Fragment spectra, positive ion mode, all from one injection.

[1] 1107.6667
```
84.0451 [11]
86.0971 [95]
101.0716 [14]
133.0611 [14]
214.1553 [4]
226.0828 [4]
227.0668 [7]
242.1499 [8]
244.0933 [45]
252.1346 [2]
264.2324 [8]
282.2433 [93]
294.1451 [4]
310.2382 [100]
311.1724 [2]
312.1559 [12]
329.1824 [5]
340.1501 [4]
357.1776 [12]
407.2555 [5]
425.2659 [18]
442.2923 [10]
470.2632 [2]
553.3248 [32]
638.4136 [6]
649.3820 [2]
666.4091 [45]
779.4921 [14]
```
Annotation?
Low-mass fragments fit 101.0716 C4H9N2O+, 86.0971 C5H12N+, 84.0451 C4H6NO+. No confident formula. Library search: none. tR 16.3 min.

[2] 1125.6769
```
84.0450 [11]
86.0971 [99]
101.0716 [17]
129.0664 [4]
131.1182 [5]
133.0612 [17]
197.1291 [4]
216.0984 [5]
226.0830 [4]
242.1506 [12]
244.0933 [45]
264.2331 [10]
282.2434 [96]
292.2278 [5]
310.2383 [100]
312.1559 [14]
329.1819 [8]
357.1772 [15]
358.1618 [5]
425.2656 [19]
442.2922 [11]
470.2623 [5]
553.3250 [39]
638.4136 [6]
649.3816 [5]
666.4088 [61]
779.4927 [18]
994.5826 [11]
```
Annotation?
Low-mass fragments fit 101.0716 C4H9N2O+, 86.0971 C5H12N+, 84.0450 C4H6NO+. No confident formula. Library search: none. tR 16.3 min.

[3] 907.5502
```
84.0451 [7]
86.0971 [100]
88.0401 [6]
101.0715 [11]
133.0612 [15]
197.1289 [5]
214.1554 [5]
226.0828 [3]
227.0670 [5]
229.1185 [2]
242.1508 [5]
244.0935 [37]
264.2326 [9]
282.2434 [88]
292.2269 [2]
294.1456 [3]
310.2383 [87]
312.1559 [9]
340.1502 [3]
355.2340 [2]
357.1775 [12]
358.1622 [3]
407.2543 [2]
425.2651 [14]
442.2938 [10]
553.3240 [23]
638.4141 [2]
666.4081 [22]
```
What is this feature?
Low-mass fragments fit 101.0715 C4H9N2O+, 88.0401 C3H6NO2+, 86.0971 C5H12N+, 84.0451 C4H6NO+. No confident formula. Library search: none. tR 16.3 min.

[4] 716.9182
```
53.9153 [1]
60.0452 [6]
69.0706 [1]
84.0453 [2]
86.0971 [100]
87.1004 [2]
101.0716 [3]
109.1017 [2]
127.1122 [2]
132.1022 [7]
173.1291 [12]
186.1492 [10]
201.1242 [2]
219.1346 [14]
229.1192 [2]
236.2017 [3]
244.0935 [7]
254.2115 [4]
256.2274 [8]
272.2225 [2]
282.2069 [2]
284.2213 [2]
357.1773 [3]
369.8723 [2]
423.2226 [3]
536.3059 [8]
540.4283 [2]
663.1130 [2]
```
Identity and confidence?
Low-mass fragments fit 173.1291 C8H17N2O2+, 132.1022 C6H14NO2+, 86.0971 C5H12N+. No confident formula. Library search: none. tR 16.3 min.

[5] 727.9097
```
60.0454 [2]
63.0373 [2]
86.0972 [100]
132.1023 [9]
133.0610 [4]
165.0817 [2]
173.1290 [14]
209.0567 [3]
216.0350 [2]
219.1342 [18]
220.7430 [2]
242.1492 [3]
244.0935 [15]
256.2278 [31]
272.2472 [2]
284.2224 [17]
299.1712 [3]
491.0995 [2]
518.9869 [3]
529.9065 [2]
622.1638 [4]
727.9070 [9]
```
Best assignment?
Low-mass fragments fit 173.1290 C8H17N2O2+, 132.1023 C6H14NO2+, 86.0972 C5H12N+. No confident formula. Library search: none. tR 16.3 min.

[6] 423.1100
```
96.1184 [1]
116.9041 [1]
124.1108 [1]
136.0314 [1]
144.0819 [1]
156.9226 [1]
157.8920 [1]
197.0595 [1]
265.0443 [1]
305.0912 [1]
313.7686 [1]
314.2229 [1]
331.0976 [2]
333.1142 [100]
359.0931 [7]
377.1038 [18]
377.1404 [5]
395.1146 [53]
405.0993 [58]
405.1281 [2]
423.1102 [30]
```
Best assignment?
Mass differences fit H2O to 405.0993, CO to 395.1146, CH2O2 to 377.1038. Tentative formulas, best first: C24H15N4O4+ 0.79. The first would be C24H14N4O4 as [M+H]+. Under C24H15N4O4+: fragment formulas: 405.0993 C24H13N4O3+, 395.1146 C23H15N4O3+, 377.1038 C23H13N4O2+, 333.1142 C22H13N4+. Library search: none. tR 16.4 min.

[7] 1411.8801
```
101.0714 [4] (C4H9N2O+)
155.8966 [4]
183.9365 [4]
244.0936 [21] (C9H14N3O5+)
256.2277 [59] (C15H30NO2+)
284.2228 [50] (C16H30NO3+)
312.1557 [7] (C14H22N3O5+)
465.0333 [5]
527.3094 [9]
623.3668 [6]
636.4179 [5]
640.3923 [21]
641.3980 [5]
713.5836 [4]
938.5564 [6]
992.0654 [4]
1193.7391 [6]
1296.5037 [5]
1340.3904 [5]
1411.8813 [100] (C66H119N14O19+ precursor)
```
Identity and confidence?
Tentative composition C66H119N14O19+. Estimated probability 0.53. tR 16.4 min.
Structure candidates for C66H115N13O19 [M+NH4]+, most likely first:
  0.17 Gacamide A, CCCCCCCC(O)CC(=O)NC(CC(C)C)C(=O)NC(CC(=O)O)C(=O)NC(CCC(N)=O)C(=O)NC(C(=O)NC(CC(C)C)C(=O)NC(CCC(N)=O)C(=O)NC1COC(=O)C(C(C)CC)NC(=O)C(CO)NC(=O)C(CC(C)C)NC(=O)C(CC(C)C)NC1=O)C(C)CC
  0.83 none of these

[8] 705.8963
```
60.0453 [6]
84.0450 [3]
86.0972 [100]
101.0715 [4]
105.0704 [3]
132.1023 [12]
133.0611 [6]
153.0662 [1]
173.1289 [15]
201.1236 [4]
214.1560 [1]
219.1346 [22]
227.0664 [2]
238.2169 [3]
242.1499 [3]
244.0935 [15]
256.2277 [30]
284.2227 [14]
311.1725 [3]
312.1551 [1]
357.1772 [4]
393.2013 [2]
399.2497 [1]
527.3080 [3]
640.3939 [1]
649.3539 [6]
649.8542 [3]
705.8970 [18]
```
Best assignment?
Low-mass fragments fit 173.1289 C8H17N2O2+, 132.1023 C6H14NO2+, 86.0972 C5H12N+. No confident formula. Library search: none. tR 16.5 min.

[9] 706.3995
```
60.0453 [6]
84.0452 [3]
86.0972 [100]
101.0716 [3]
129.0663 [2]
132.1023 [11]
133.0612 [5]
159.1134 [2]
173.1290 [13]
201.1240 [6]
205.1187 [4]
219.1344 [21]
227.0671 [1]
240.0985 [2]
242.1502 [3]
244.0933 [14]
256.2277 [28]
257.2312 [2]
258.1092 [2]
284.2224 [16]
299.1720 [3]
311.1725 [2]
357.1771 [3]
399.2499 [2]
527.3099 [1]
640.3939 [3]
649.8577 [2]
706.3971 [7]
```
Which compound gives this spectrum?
Low-mass fragments fit 173.1290 C8H17N2O2+, 132.1023 C6H14NO2+, 86.0972 C5H12N+. No confident formula. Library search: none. tR 16.5 min.

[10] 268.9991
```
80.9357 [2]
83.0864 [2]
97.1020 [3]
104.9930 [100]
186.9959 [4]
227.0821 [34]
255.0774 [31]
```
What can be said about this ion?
Probably not a sample metabolite as such: salt cluster ion, C6H9O6Na4+. Estimated probability 0.96. tR 16.5 min.

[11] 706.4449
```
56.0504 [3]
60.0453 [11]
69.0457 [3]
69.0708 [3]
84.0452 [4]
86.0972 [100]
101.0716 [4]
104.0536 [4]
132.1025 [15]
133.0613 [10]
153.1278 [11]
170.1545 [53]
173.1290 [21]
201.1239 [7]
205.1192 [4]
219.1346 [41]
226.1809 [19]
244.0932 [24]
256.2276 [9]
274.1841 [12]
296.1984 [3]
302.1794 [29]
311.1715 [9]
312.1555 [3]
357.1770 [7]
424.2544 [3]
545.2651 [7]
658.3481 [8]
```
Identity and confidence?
Low-mass fragments fit 173.1290 C8H17N2O2+, 170.1545 C10H20NO+, 153.1278 C10H17O+, 132.1025 C6H14NO2+, 86.0972 C5H12N+. No confident formula. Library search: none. tR 16.5 min.

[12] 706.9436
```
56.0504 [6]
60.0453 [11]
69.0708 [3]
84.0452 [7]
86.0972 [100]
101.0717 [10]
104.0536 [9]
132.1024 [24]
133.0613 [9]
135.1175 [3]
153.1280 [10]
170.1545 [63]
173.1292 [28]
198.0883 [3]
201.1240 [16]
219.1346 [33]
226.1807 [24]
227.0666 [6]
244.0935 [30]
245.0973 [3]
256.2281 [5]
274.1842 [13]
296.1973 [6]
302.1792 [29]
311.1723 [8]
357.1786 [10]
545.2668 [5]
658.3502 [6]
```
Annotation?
Low-mass fragments fit 173.1292 C8H17N2O2+, 170.1545 C10H20NO+, 153.1280 C10H17O+, 132.1024 C6H14NO2+, 101.0717 C4H9N2O+, 86.0972 C5H12N+, 84.0452 C4H6NO+. No confident formula. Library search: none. tR 16.6 min.

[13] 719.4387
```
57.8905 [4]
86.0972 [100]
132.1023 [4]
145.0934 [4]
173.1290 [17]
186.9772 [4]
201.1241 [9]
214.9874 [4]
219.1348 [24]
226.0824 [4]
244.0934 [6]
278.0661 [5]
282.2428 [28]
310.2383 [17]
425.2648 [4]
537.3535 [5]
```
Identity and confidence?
Low-mass fragments fit 173.1290 C8H17N2O2+, 86.0972 C5H12N+. No confident formula. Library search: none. tR 16.6 min.

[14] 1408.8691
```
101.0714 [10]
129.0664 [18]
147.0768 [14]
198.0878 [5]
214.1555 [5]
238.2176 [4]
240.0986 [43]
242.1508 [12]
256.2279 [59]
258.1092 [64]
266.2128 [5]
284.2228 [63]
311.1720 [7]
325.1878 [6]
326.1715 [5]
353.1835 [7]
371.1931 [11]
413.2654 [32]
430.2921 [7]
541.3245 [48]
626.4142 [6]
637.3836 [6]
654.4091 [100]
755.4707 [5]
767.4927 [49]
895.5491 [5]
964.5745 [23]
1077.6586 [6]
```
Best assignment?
Low-mass fragments fit 147.0768 C5H11N2O3+, 129.0664 C5H9N2O2+, 101.0714 C4H9N2O+. No confident formula. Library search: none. tR 16.6 min.

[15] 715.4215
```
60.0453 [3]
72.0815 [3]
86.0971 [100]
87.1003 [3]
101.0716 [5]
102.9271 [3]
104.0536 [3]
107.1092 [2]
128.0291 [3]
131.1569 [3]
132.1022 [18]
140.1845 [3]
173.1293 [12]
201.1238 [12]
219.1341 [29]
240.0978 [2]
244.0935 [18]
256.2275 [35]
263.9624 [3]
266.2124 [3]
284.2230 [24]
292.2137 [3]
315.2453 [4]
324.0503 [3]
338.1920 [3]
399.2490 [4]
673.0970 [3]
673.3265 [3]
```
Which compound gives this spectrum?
Low-mass fragments fit 173.1293 C8H17N2O2+, 132.1022 C6H14NO2+, 86.0971 C5H12N+. No confident formula. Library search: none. tR 16.7 min.

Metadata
Organism or sample type: Pseudomonas fluorescens
Mass spectrometer: Q Exactive
Preparation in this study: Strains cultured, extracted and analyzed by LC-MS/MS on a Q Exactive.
Run details: strain: PgKB31
Data set: Tiny Earth JGI strains Batch 1
Keywords: Tiny Earth, JGI, Antibiotic Discovery
Repository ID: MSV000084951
